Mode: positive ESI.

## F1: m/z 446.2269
86.0587 46.5
86.0989 15.4
116.0376 15.7 C7H4N2+•
143.1157 18.3
171.0776 21.9
172.1602 17.1
196.9806 14.0
199.0556 17.1 C4H11N2O7+
231.0983 16.4 C9H15N2O5+
258.1097 19.3 C12H18O6+•
270.1872 14.2
276.1187 100.0 C10H18N3O6+
307.1213 16.4
433.2351 15.7
Which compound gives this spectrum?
Ion formula probably C18H32N5O8+. This scan alone may not settle the call. RT = 1.6 min

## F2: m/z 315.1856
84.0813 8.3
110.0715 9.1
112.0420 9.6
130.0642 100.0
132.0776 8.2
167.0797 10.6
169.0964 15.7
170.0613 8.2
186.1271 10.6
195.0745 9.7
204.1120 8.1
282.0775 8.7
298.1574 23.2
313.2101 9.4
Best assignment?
Mass differences fit NH3 to 298.1574. Fragments with one fitting formula: 130.0642 C9H8N+, 84.0813 C5H10N+. Often a marker: 130.0642 (indole methylene); isomers are possible. Formula candidates: C14H27N4O2S+ 0.45. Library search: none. RT = 1.7 min

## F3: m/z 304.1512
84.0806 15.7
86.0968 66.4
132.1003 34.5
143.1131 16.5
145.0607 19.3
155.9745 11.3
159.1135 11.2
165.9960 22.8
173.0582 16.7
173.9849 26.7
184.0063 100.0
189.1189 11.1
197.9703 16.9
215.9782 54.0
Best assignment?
The ion is C12H22N3O6+. This scan alone may not settle the call. Much of the strong signal is not assigned to this ion. RT = 1.9 min

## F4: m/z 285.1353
81.0423 9.7
83.0600 9.6 C4H7N2+
84.0434 11.5 C4H6NO+
93.0451 8.3 C5H5N2+
95.0603 9.6 C5H7N2+
110.0706 100.0 C5H8N3+
111.0760 16.3
120.0804 45.0 C8H10N+
166.0614 18.2 C7H8N3O2+
194.0809 10.2
212.1179 58.5 C13H14N3+
257.1415 20.7
268.1169 13.5
285.1367 45.4 C15H17N4O2+ (precursor)
Identity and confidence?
Ion C15H17N4O2+, likely [M+H]+ of C15H16N4O2; structure open. Class: Carboxylic acids and derivatives. RT = 1.9 min.
Structure candidates for C15H16N4O2 [M+H]+, most likely first: CYCLO(-HIS-PHE), O=C1NC(Cc2cnc[nH]2)C(=O)NC1Cc1ccccc1, p=44%; other, p=56%

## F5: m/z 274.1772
76.0399 8.7 C2H6NO2+
84.0802 12.5 C5H10N+
107.9504 8.7
108.0560 7.9 C5H6N3+
112.0754 8.2 C6H10NO+
117.0730 16.6
127.0871 9.1 C6H11N2O+
129.1017 100.0 C6H13N2O+
130.1007 13.2
141.9708 8.1
210.8970 9.4
212.1635 8.4
213.1491 9.4
227.1231 9.3
What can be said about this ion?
Ion C12H24N3O4+, likely [M+H]+ of C12H23N3O4; structure open. This scan alone may not settle the call. RT = 1.9 min.
Structure candidates for C12H23N3O4 [M+H]+, most likely first: Gly-Val-Val, CC(C)C(NC(=O)C(NC(=O)CN)C(C)C)C(=O)O, p=13%; other, p=87%

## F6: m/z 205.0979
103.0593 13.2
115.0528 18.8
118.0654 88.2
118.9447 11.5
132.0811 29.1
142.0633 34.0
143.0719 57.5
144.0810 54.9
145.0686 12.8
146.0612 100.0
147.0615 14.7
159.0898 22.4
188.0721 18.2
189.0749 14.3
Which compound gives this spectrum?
The ion is C11H13N2O2+. This scan alone may not settle the call. RT = 2.0 min

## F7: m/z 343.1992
85.0652 19.0 C5H9O+
85.0863 10.5
86.0964 15.7 C5H12N+
88.0415 10.9
108.0821 12.2
127.0863 100.0 C6H11N2O+
129.1016 13.2 C6H13N2O+
134.0632 10.7
155.0813 32.6 C7H11N2O2+
157.0961 10.3 C7H13N2O2+
158.0976 10.3
173.0913 10.3 C7H13N2O3+
210.1011 10.5 C13H12N3+
244.1299 11.6
Identity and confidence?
Ion formula probably C15H27N4O5+. This scan alone may not settle the call. RT = 2.0 min

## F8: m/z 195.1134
78.0418 6.4
98.0594 80.3 C5H8NO+
102.0232 5.7
107.0493 43.7 C7H7O+
122.9700 10.8
133.9078 4.9
135.0439 100.0 C8H7O2+
136.0497 5.1
141.0633 5.8
141.9939 5.5
165.1387 4.8
170.9143 4.8
188.9241 8.1
195.1151 18.9
What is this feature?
The ion is C10H15N2O2+. This scan alone may not settle the call. RT = 2.2 min

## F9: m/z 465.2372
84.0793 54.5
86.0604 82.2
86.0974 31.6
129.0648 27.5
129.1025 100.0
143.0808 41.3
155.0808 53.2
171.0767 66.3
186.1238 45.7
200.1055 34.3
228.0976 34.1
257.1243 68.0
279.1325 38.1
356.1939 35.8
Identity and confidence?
Fragments with one fitting formula: 143.0808 C6H11N2O2+, 129.1025 C6H13N2O+, 129.0648 C5H9N2O2+, 86.0604 C4H8NO+. No confident formula. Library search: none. RT = 2.2 min

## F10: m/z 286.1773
84.0448 16.8 C4H6NO+
84.0804 46.2 C5H10N+
102.0546 11.3 C4H8NO2+
110.0706 20.3 C5H8N3+
127.0867 100.0 C6H11N2O+
128.0774 14.8
129.1014 32.6 C6H13N2O+
154.0704 11.8
155.0827 45.3
181.0930 12.2
197.0366 17.8
199.0385 10.8
228.0696 11.8
229.1535 20.8 C11H21N2O3+
Annotation?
Ion C13H24N3O4+, likely [M+H]+ of C13H23N3O4; structure open. This scan alone may not settle the call. RT = 2.2 min

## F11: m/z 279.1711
84.0809 3.3
86.0960 100.0 C5H12N+
87.0961 3.5
100.0210 5.5
110.0696 3.2
116.0694 2.6
120.0811 61.5 C8H10N+
121.0824 7.8
130.0636 9.7
146.0609 7.6
166.0869 10.2 C9H12NO2+
190.0304 2.4
219.1511 2.4
232.0650 2.4
What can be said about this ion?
Ion C15H23N2O3+, likely [M+H]+ of C15H22N2O3; structure open. Class: Carboxylic acids and derivatives. This scan alone may not settle the call. RT = 2.5 min.
Structure candidates for C15H22N2O3 [M+H]+, most likely first: H-Leu-Phe-OH, CC(C)CC(N)C(=O)NC(Cc1ccccc1)C(=O)O, p=8%; H-Ile-Phe, CCC(C)C(N)C(=O)NC(Cc1ccccc1)C(=O)O, p=7%; other, p=85%

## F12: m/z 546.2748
86.0939 40.2
104.0519 54.0 C4H10NS+
183.1499 100.0 C10H19N2O+
188.0698 31.4 C11H10NO2+
201.1075 15.5
205.0939 30.6
211.1451 55.5
229.1003 19.9
318.1842 47.9
342.1847 50.0
343.1901 18.8
415.2334 26.4 C22H31N4O4+
416.2375 20.2
546.2743 16.5 C27H40N5O5S+ (precursor)
What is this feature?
Ion C27H40N5O5S+, likely [M+H]+ of C27H39N5O5S; structure open. RT = 3.0 min.
Structure candidates for C27H39N5O5S [M+H]+, most likely first: CSCCC(N)C(=O)N1CCCC1C(=O)NC(CC(C)C)C(=O)NC(Cc1c[nH]c2ccccc12)C(=O)O (in silico), p=9%; CCC(C)C(NC(=O)C1CCCN1C(=O)C(N)CCSC)C(=O)NC(Cc1c[nH]c2ccccc12)C(=O)O (in silico), p=4%; CCC(C)C(NC(=O)C1CCCN1)C(=O)NC(CCSC)C(=O)NC(Cc1c[nH]c2ccccc12)C(=O)O (in silico), p=3%; other, p=84%

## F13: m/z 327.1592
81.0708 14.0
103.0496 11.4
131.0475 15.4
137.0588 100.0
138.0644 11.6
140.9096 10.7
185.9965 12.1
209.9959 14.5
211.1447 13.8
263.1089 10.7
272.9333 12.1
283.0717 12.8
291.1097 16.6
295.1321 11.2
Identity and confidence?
The ion is C20H23O4+. Much of the strong signal is not assigned to this ion. RT = 3.1 min

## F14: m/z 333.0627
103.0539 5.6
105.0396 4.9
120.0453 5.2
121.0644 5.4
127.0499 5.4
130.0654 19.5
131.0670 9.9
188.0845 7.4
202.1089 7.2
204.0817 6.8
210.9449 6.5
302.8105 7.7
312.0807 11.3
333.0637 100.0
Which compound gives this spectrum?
The ion is C12H14N4NaO4S+. This ion alone may not settle the call. RT = 3.4 min

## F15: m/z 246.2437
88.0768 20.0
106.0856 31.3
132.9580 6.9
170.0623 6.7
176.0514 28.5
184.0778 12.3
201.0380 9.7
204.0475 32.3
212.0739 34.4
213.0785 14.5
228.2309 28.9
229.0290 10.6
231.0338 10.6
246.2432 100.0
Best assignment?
Ion formula probably C14H32NO2+. RT = 3.6 min

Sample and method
Source given for the study: multiple bacteria species
MS platform: maXis
Extract: methanol
Method: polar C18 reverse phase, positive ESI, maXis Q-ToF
Material: bacterial culture
Strain: Stomatobaculum longum ACC2
Time: 72 h anaerobic incubation
Medium: fecal culture medium with bile salts
Study: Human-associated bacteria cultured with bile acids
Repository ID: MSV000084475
